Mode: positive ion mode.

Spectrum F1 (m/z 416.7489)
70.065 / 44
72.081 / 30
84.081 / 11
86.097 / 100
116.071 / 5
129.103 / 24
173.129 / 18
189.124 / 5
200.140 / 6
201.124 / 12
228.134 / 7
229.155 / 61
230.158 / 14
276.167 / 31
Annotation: Fragments with one fitting formula: 173.129 C8H17N2O2+, 129.103 C6H13N2O+, 86.097 C5H12N+, 84.081 C5H10N+, 72.081 C4H10N+, 70.065 C4H8N+. Possible markers: 86.097 (leucine or isoleucine immonium), 70.065 (proline immonium). No confident formula. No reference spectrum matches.

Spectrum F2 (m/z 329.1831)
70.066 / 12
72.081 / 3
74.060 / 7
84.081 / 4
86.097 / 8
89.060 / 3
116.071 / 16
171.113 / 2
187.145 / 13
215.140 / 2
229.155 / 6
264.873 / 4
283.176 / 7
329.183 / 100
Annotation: Tentative formulas, best first: C14H25N4O5+, score 0.67. Top candidate: [M+H]+ of C14H24N4O5. Assuming C14H25N4O5+: peaks explained: 283.176 C13H23N4O3+, 229.155 C11H21N2O3+, 215.140 C10H19N2O3+, 187.145 C9H19N2O2+, 171.113 C8H15N2O2+, 116.071 C5H10NO2+, 89.060 C4H9O2+, 86.097 C5H12N+, 84.081 C5H10N+, 74.060 C3H8NO+, 72.081 C4H10N+, 70.066 C4H8N+. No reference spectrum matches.

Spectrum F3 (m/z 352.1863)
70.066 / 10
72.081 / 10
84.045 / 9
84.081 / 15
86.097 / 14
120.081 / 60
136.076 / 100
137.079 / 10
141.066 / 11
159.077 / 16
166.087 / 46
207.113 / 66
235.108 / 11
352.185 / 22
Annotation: [M+H]+ of C17H25N3O5; a weak lead is Ala-Tyr-Val, CC(N)C(=O)NC(Cc1ccc(O)cc1)C(=O)NC(C(=O)O)C(C)C or something close to it.
Ranked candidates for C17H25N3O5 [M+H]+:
Ala-Tyr-Val, CC(N)C(=O)NC(Cc1ccc(O)cc1)C(=O)NC(C(=O)O)C(C)C (8%)
Tyr-Ala-Val, CC(NC(=O)C(N)Cc1ccc(O)cc1)C(=O)NC(C(=O)O)C(C)C (4%)
something else (88%)
Peak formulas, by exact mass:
70.066 C4H8N+
72.081 C4H10N+
84.045 C4H6NO+
84.081 C5H10N+
86.097 C5H12N+
120.081 C8H10N+
136.076 C8H10NO+
141.066 C6H9N2O2+
159.077 C6H11N2O3+
166.087 C9H12NO2+
207.113 C11H15N2O2+
235.108 C12H15N2O3+
352.185 C17H26N3O5+ precursor

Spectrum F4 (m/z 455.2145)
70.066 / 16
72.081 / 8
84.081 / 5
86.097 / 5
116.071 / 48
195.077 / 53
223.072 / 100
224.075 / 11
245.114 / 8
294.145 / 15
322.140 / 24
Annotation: Tentative formulas, best first: C20H31N4O8+, score 0.55. Top candidate: [M+H]+ of C20H30N4O8. Assuming C20H31N4O8+: fragment formulas: 322.140 C15H20N3O5+, 294.145 C14H20N3O4+, 245.114 C10H17N2O5+, 223.072 C10H11N2O4+, 195.077 C9H11N2O3+, 116.071 C5H10NO2+, 86.097 C5H12N+, 84.081 C5H10N+, 72.081 C4H10N+, 70.066 C4H8N+. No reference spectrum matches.

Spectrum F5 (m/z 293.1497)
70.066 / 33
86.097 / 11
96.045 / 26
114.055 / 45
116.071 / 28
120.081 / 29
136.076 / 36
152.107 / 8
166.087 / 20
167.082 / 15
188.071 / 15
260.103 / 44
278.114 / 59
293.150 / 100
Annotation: Fragments with one fitting formula: 167.082 C8H11N2O2+, 152.107 C9H14NO+, 136.076 C8H10NO+, 120.081 C8H10N+, 116.071 C5H10NO2+, 114.055 C5H8NO2+, 96.045 C5H6NO+, 86.097 C5H12N+, 70.066 C4H8N+. Possible markers: 136.076 (tyrosine immonium), 120.081 (phenylalanine immonium), 86.097 (leucine or isoleucine immonium). No confident formula. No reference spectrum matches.

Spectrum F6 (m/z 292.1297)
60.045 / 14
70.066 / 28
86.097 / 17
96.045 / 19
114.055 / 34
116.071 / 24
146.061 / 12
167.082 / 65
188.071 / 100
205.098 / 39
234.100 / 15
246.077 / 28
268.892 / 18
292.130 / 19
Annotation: Likely NC(CO)C(=O)NC(Cc1c[nH]c2ccccc12)C(=O)O or a close isomer (C14H17N3O4, [M+H]+). Class: Carboxylic acids and derivatives.
Ranked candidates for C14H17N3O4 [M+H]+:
NC(CO)C(=O)NC(Cc1c[nH]c2ccccc12)C(=O)O (74%)
something else (26%)
Peak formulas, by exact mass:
60.045 C2H6NO+
70.066 C4H8N+
86.097 C5H12N+
96.045 C5H6NO+
114.055 C5H8NO2+
116.071 C5H10NO2+
146.061 C9H8NO+
167.082 C8H11N2O2+
188.071 C11H10NO2+
205.098 C11H13N2O2+ (loss of C3H5NO2)
234.100 C12H14N2O3+•
246.077 C13H12NO4+ (loss of CH6N2)
292.130 C14H18N3O4+ precursor

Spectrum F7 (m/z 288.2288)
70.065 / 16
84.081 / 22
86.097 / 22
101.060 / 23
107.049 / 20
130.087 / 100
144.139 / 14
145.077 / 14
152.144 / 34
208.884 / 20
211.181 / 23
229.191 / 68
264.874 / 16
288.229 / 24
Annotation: Fragments with one fitting formula: 152.144 C10H18N+, 144.139 C8H18NO+, 130.087 C6H12NO2+, 101.060 C5H9O2+, 86.097 C5H12N+, 84.081 C5H10N+, 70.065 C4H8N+. Possible markers: 86.097 (leucine or isoleucine immonium), 84.081 (lysine or pipecolate immonium), 70.065 (proline immonium). Tentative formulas, best first: C14H30N3O3+, score 0.47. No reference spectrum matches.

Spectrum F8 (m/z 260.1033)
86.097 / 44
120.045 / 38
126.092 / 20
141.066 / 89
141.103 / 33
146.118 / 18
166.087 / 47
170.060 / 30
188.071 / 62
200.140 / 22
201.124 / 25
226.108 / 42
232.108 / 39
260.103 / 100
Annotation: Tentative composition C13H14N3O3+. Another ion of the same compound would help confirm this.
Peak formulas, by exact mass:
120.045 C7H6NO+
141.066 C6H9N2O2+
166.087 C9H12NO2+ (loss of C4H2N2O)
170.060 C11H8NO+ (loss of C2H6N2O2)
188.071 C11H10NO2+ (loss of C2H4N2O)
232.108 C12H14N3O2+ (loss of CO)
260.103 C13H14N3O3+ precursor
